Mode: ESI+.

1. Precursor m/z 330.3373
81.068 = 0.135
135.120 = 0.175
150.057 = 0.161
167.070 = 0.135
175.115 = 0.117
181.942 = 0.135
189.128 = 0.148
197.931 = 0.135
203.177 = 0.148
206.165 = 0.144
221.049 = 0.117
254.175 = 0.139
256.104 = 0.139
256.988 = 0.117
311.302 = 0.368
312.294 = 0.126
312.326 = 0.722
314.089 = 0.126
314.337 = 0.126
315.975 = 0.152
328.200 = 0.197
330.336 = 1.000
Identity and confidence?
Ion formula probably C20H44NO2+. Some main peaks are unassigned, so the spectrum may be mixed. RT 8.2 min.

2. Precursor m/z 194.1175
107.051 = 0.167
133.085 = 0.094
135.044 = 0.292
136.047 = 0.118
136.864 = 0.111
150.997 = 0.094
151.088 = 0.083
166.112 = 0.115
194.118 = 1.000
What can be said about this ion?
Ion formula probably C11H16NO2+. RT 8.1 min.

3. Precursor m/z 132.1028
86.097 = 0.866 = C5H12N+
87.098 = 0.051
113.963 = 0.139
121.967 = 0.047
132.102 = 1.000 = precursor
Best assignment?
Tentatively Leucine, CC(C)CC(N)C(=O)O or a related isomer (C6H13NO2, [M+H]+). Confidence 0.61. RT 8.2 min.
Structure candidates for C6H13NO2 [M+H]+, most likely first: Leucine, CC(C)CC(N)C(=O)O (0.61); Isoleucine, CCC(C)C(N)C(=O)O (0.07); other (0.32)

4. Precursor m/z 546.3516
86.096 = 0.049 = C5H12N+
104.108 = 0.127 = C5H14NO+
105.109 = 0.037
146.984 = 0.079 = C4H4O4P+
164.993 = 0.022
184.075 = 0.035
341.301 = 0.113
443.250 = 0.029 = C21H41NaO6P+
461.263 = 0.089 = C21H43NaO7P+
475.518 = 0.022
477.229 = 0.029
487.280 = 0.488 = C23H45NaO7P+
488.277 = 0.120 = C22H44NNaO7P+
489.293 = 0.059 = C23H47NaO7P+
495.237 = 0.025
524.381 = 0.025
526.756 = 0.022
536.818 = 0.023
543.318 = 0.025
543.361 = 0.032
544.308 = 0.029
546.352 = 1.000 = precursor
Annotation?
A weak lead: LPC 18:0, C26H54NO7P, [M+Na]+. Confidence 0.51. RT 8.3 min.

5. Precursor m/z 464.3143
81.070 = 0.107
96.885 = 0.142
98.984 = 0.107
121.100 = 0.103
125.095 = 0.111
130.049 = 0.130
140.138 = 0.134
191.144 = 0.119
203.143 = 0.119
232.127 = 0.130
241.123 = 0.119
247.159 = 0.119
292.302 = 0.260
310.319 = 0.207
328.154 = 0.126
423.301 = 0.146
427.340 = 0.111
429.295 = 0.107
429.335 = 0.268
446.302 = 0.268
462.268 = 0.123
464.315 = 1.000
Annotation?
Ion formula probably C23H47NO6P+. This scan alone may not settle the call. RT 8.2 min.

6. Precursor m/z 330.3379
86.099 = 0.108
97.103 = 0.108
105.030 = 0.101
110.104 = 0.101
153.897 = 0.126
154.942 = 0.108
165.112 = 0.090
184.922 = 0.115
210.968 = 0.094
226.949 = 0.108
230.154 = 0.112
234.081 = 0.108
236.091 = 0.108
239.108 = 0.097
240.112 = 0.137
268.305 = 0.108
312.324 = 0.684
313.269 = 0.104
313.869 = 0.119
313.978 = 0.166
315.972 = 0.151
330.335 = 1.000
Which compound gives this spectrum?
Ion formula probably C20H44NO2+. RT 8.3 min.

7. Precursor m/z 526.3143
88.039 = 0.141 = C3H6NO2+
104.107 = 0.137 = C5H14NO+
106.050 = 0.196 = C3H8NO3+
125.000 = 0.049 = C2H6O4P+
155.011 = 0.064 = C3H8O5P+
173.021 = 0.038
184.074 = 0.640
185.076 = 0.050
260.053 = 0.043
341.305 = 0.876 = C21H41O3+
342.308 = 0.157
354.300 = 0.103 = C21H40NO3+
421.272 = 0.236 = C21H42O6P+
422.274 = 0.039
506.359 = 0.035
508.303 = 0.204 = C24H47NO8P+
509.305 = 0.046
524.371 = 1.000
526.314 = 0.359 = precursor
Which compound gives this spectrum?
The ion is C24H49NO9P+. Likely class: Glycerophospholipids. Confidence 1.00. RT 8.3 min.

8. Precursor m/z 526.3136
88.039 = 0.162 = C3H6NO2+
104.108 = 0.071 = C5H14NO+
106.051 = 0.213 = C3H8NO3+
125.001 = 0.057 = C2H6O4P+
155.011 = 0.080
173.023 = 0.065
184.074 = 1.000
185.076 = 0.096
258.108 = 0.037
260.057 = 0.049
341.305 = 0.993 = C21H41O3+
342.312 = 0.205
354.299 = 0.084 = C21H40NO3+
355.305 = 0.034
421.272 = 0.209 = C21H42O6P+
506.322 = 0.033
508.304 = 0.195 = C24H47NO8P+
509.307 = 0.041
524.289 = 0.033
524.372 = 0.433
526.312 = 0.386 = precursor
Identity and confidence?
A weak lead: LPS 18:0, C24H48NO9P, [M+H]+. Confidence 0.56. RT 8.2 min.

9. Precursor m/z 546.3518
86.094 = 0.017
104.106 = 0.146 = C5H14NO+
146.982 = 0.053 = C2H5NaO4P+
184.073 = 0.067
245.946 = 0.017
341.307 = 0.068 = C21H41O3+
342.308 = 0.017
381.305 = 0.022
461.264 = 0.037 = C21H43NaO7P+
471.695 = 0.017
477.230 = 0.056
487.279 = 0.531 = C23H45NaO7P+
488.282 = 0.100
489.289 = 0.034
495.233 = 0.017
519.111 = 0.019
524.363 = 0.052
529.340 = 0.017
543.331 = 0.056
543.845 = 0.032
544.319 = 0.056
546.351 = 1.000 = precursor
Best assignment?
A weak lead: LPC 18:0, C26H54NO7P, [M+Na]+. Confidence 0.51. RT 8.3 min.

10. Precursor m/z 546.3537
104.107 = 0.196 = C5H14NO+
125.100 = 0.022
146.985 = 0.048 = C4H4O4P+
176.995 = 0.029
184.072 = 0.088
309.187 = 0.025
341.306 = 0.050 = C21H41O3+
443.264 = 0.024
461.271 = 0.060
468.722 = 0.028
487.224 = 0.029
487.281 = 0.482 = C23H45NaO7P+
488.288 = 0.071
506.352 = 0.029
507.728 = 0.025
524.383 = 0.028
530.357 = 0.026
543.347 = 0.072
543.841 = 0.061
544.349 = 0.025
544.810 = 0.049
546.351 = 1.000 = precursor
What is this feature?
A weak lead: LPC 18:0, C26H54NO7P, [M+Na]+. Confidence 0.69. RT 8.5 min.

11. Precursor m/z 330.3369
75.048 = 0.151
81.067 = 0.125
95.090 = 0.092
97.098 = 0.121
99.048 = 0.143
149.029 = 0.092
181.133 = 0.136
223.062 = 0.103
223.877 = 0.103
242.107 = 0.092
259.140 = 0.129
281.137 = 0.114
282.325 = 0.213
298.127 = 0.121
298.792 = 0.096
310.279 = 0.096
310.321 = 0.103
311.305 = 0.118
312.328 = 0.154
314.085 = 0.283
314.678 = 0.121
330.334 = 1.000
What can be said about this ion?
Ion formula probably C20H44NO2+. Some main peaks are unassigned, so the spectrum may be mixed. RT 8.2 min.

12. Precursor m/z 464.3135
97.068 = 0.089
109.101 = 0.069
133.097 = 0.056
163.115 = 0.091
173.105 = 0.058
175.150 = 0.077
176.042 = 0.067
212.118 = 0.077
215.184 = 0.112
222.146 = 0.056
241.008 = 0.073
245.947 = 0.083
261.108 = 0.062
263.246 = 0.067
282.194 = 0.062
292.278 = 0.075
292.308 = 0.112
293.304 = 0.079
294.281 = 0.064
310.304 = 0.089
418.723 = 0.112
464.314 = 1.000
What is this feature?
Ion formula probably C23H47NO6P+. This scan alone may not settle the call. RT 8.2 min.

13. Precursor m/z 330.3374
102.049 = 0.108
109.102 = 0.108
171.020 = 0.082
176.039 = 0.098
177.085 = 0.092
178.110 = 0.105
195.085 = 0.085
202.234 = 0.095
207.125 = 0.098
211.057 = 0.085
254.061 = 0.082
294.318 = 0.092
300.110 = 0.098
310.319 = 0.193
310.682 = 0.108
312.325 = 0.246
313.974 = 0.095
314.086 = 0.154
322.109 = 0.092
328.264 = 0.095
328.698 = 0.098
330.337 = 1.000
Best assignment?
Ion formula probably C20H44NO2+. RT 8.1 min.

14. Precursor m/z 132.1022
86.097 = 1.000 = C5H12N+
87.098 = 0.052
90.945 = 0.030
92.904 = 0.035
111.025 = 0.037
115.966 = 0.037
119.012 = 0.040
132.102 = 0.620 = precursor
Which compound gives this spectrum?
Tentatively Leucine, CC(C)CC(N)C(=O)O or a related isomer (C6H13NO2, [M+H]+). Confidence 0.64. RT 8.5 min.
Structure candidates for C6H13NO2 [M+H]+, most likely first: Leucine, CC(C)CC(N)C(=O)O (0.64); Isoleucine, CCC(C)C(N)C(=O)O (0.06); other (0.30)

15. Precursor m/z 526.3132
88.039 = 0.111 = C3H6NO2+
106.050 = 0.162 = C3H8NO3+
155.009 = 0.037
184.074 = 0.526
185.073 = 0.063
341.305 = 1.000 = C21H41O3+
342.310 = 0.313
354.301 = 0.064 = C21H40NO3+
421.272 = 0.134 = C21H42O6P+
422.276 = 0.035
508.302 = 0.071 = C24H47NO8P+
509.308 = 0.046
523.368 = 0.037
524.369 = 0.380
526.314 = 0.259 = precursor
Identity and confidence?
A weak lead: LPS 18:0, C24H48NO9P, [M+H]+. Confidence 0.56. RT 8.2 min.

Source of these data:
Sample origin: Mus musculus
Acquired on: maXis
Study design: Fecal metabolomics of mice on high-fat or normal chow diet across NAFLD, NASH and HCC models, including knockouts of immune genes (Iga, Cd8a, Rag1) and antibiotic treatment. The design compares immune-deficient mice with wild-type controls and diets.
This injection: extract: ethanol-water (9:1); material: feces; antibiotics: ampicillin, vancomycin, neomycin, metronidazole; method: reverse phase C18, ESI positive, maXis Impact HD; health: NASH, obesity, HCC,CD8KO, ABX; strain: C57Bl/6; treatment: high-fat diet; genotype: Cd8a knockout; time: 11 months
Title: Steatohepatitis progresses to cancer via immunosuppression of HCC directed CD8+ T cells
